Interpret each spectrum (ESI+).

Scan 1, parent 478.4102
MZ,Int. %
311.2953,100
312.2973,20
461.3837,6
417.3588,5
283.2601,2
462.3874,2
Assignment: The ion is C26H56NO6+. Some main peaks are unassigned, so the spectrum may be mixed. RT = 8.2 min

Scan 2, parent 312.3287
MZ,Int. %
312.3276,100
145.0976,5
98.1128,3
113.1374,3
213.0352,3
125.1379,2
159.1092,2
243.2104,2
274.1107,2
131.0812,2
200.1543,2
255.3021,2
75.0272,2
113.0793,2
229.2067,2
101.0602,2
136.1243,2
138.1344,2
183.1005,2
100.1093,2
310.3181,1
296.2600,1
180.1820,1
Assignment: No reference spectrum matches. No confident formula. Small ions: 101.0602 C5H9O2+. RT = 8.3 min

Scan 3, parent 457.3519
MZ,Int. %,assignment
457.3528,100,C26H49O6+ (precursor)
311.2949,97,C20H39O2+
312.2996,27,
87.0451,7,C4H7O2+
387.7373,5,
111.1180,5,
283.2664,5,
455.3192,5,
191.0865,5,
455.3927,5,
109.1009,4,C8H13+
309.2711,4,
454.3165,3,
199.1383,3,
313.3282,3,
175.1310,3,
165.1300,3,
97.1023,3,
425.3628,3,
427.2596,3,
153.1437,3,
227.2051,3,
279.1699,3,
141.1631,3,
195.1252,3,
441.2963,3,
95.0863,2,
353.2101,2,
179.9494,2,
453.5511,2,
455.3517,2,
101.0569,2,
215.1794,2,
308.9842,2,
315.2787,2,
Assignment: Tentative composition C26H49O6+. This scan alone may not settle the call. (p = 0.88). RT = 8.1 min

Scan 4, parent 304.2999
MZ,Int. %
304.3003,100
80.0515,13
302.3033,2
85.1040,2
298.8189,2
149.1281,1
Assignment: The ion is C21H38N+. RT = 8.3 min

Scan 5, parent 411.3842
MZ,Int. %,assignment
109.1020,100,C8H13+
127.1123,18,C8H15O+
110.1064,15,
267.2675,13,
393.3720,12,C26H49O2+ loss of H2O
291.3008,7,
97.0983,6,
392.4102,5,
85.1024,4,
350.3172,4,
121.0994,4,
149.1366,4,
195.1160,4,
346.3481,4,
356.8287,4,
80.0495,4,
81.0681,4,
161.1349,4,
257.2317,4,
141.0779,3,
207.2197,3,
285.1616,3,
395.3862,3,
111.1184,3,
186.2236,3,
190.1707,3,
326.2953,3,
352.3193,3,
133.1051,3,
325.1149,3,
393.3170,3,
196.2163,2,
309.3149,2,
259.1151,2,
349.2358,2,
395.3589,2,
Assignment: The ion is C26H51O3+. This scan alone may not settle the call. (p = 0.94). RT = 8.4 min

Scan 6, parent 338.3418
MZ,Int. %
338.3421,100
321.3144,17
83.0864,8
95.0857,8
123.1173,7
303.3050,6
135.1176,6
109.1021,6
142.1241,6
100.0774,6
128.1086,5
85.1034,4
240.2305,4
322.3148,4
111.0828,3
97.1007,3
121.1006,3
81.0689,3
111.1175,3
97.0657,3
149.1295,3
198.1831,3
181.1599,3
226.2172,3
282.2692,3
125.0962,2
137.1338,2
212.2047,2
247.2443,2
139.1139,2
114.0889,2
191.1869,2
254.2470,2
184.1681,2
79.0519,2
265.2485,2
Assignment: The ion is C22H44NO+. RT = 8.3 min

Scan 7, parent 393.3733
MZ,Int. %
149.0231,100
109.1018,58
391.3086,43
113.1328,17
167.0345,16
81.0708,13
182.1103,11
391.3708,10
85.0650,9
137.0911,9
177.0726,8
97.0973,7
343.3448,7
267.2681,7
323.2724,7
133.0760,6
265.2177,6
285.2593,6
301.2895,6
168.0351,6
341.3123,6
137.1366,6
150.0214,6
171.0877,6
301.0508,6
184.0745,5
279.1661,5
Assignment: Tentative composition C26H49O2+. This scan alone may not settle the call. RT = 8.4 min

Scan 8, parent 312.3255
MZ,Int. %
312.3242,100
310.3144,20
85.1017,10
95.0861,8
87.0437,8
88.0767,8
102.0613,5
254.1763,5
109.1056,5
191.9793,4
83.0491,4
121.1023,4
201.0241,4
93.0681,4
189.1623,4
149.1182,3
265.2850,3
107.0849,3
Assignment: Tentative composition C20H42NO+. This scan alone may not settle the call. RT = 8.1 min

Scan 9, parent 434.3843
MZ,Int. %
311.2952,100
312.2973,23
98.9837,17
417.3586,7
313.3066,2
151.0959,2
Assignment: The ion is C24H52NO5+. Some main peaks are unassigned, so the spectrum may be mixed. RT = 8.2 min

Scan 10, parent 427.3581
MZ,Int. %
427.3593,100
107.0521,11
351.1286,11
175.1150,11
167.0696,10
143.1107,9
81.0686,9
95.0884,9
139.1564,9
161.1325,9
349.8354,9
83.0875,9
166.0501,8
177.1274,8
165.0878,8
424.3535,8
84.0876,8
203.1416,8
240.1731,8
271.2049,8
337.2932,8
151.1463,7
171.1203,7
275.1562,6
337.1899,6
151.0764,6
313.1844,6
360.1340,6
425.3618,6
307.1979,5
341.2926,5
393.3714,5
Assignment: Tentative composition C29H47O2+. This scan alone may not settle the call. RT = 8.4 min

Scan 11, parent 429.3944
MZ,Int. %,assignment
109.1014,100,C8H13+
127.1128,24,C8H15O+
393.3719,17,C26H49O2+ loss of 2 H2O
110.1052,11,
394.3754,8,
411.3866,6,
427.3006,5,
267.2650,3,
412.3892,3,
203.1023,2,
411.3225,2,
Assignment: The ion is C26H53O4+. This scan alone may not settle the call. (p = 0.91). RT = 8.4 min

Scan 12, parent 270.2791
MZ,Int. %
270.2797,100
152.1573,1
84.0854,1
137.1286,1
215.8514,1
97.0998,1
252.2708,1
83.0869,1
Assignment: Tentative composition C17H36NO+. RT = 8.1 min

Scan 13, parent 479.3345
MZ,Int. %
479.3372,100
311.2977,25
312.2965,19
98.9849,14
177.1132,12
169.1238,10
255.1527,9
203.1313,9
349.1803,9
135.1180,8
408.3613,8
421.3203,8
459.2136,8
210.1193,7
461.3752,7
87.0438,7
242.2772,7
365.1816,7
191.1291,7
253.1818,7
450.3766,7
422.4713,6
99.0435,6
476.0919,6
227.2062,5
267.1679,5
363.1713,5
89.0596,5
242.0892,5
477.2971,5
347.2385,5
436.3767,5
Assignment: Tentative composition C26H48NaO6+. Another ion of the same compound would help confirm this. RT = 8.3 min

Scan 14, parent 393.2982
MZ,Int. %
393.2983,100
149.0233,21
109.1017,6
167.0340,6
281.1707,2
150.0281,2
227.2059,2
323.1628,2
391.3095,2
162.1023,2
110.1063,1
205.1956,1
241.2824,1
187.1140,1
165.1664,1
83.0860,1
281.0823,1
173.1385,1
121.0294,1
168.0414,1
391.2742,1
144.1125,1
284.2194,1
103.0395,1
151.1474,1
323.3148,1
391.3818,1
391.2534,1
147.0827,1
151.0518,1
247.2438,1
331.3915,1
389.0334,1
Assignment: Tentative composition C22H42NaO4+. RT = 8.3 min

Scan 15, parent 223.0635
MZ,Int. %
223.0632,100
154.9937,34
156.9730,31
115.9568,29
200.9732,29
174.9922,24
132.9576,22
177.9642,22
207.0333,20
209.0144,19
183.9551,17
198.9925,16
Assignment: Reads as siloxane background ion. This scan alone may not settle the call. (p = 0.93). RT = 8.1 min

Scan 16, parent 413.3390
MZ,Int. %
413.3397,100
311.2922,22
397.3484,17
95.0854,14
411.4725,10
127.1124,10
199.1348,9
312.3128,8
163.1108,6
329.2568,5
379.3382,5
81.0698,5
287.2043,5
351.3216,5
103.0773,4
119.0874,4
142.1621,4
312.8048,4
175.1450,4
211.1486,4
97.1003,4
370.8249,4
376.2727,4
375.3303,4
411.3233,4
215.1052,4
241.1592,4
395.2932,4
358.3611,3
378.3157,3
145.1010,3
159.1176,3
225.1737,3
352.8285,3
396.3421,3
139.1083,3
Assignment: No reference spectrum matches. No confident formula. Small ions: 145.1010 C11H13+, 127.1124 C8H15O+, 95.0854 C7H11+, 81.0698 C6H9+. RT = 8.1 min

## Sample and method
Source: Homo sapiens
MS platform: maXis impact HD
Preparation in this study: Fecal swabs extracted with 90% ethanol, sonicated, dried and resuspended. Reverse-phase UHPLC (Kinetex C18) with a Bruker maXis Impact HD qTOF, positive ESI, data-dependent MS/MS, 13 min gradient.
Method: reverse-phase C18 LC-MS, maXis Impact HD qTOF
Material: stool (fecal swab)
Extract: 90% ethanol-water
Study: American Gut Phase 1 - Metabolomics
